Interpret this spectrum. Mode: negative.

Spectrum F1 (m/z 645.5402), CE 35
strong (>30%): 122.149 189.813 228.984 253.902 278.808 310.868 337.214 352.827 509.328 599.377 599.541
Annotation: Likely inorganic or metal-containing ion. (p = 0.65). It comes off at 472 s.

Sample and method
Organism: Homo sapiens
Instrument: Obitrap ID-X Tribrid
Time: 219 days post-mortem
Clinical group: deceased body donor
Material: tibial bone
Method: HILIC, negative ESI, metabolomics
Decomposition stage: Skeletonised
Title: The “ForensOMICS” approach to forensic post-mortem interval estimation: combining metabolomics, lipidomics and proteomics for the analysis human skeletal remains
